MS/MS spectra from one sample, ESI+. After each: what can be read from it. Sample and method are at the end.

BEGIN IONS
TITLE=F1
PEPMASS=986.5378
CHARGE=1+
493.257 5 C30H37O6+
325.179 17 C21H25O3+
251.164 12 C15H23O3+
209.117 23 C12H17O3+
191.106 33 C12H15O2+
173.096 20 C12H13O+
135.080 100 C9H11O+
133.065 5 C9H9O+
107.049 10 C7H7O+
END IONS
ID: Ion C60H76NO11+, likely [M+NH4]+ of C60H72O11; structure open. Retention 8.4 min.
Structure candidates for C60H72O11 [M+NH4]+, most likely first: CC(C)OCC(O)COc1ccc(C(C)(C)c2ccc(OCC(O)COc3ccc(C(C)(C)c4ccc(OCC(O)COc5ccc(C(C)(C)c6ccc(OCC7CO7)cc6)cc5)cc4)cc3)cc2)cc1 (in silico) (0.13) | something else (0.87)

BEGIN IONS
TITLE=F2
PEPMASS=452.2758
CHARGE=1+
452.276 100 C26H39NNaO4+ precursor
434.265 24 C26H37NNaO3+ (H2O lost)
411.277 10 C26H37NO3+•
410.267 10 C24H37NNaO3+ (C2H2O lost)
284.266 22
283.263 9 C18H35O2+
236.089 30 C10H15NNaO4+
182.117 9 C10H16NO2+
95.085 11 C7H11+
69.070 12 C5H9+
END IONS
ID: Tentatively Antibiotic PF 1052, CCC(C)C1C(=O)C(=C(O)C2C3C(C)CC(C)CC3C=CC2C2(C)OC2C)C(=O)N1C or a related isomer (C26H39NO4, [M+Na]+). A better scan would help confirm this. Retention 8.4 min.
Structure candidates for C26H39NO4 [M+Na]+, most likely first: Antibiotic PF 1052, CCC(C)C1C(=O)C(=C(O)C2C3C(C)CC(C)CC3C=CC2C2(C)OC2C)C(=O)N1C (0.59) | C=C(C(C)O)C1C=CC2CC(C)CC(C)C2C1C(O)=C1C(=O)C(C(C)CC)N(C)C1=O (0.06) | CC1=CC2CC(C)CC(C)C2C(C(=O)C2=C(O)C(C(C)C)N(C)C2=O)C1C1(C)OC1C (0.05) | something else (0.30)

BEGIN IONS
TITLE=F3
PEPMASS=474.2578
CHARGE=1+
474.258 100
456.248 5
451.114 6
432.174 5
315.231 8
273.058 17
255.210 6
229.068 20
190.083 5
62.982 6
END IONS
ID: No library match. No confident formula. Mass differences fit H2O to 456.248. Retention 8.4 min.

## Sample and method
Organism: Alternaria
Acquired on: Q Exactive
Sample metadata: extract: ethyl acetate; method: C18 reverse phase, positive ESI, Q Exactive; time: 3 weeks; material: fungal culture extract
Project: Chemical and Genetic Fungal Diversity
Tags: LCMS, ALTERNARIA
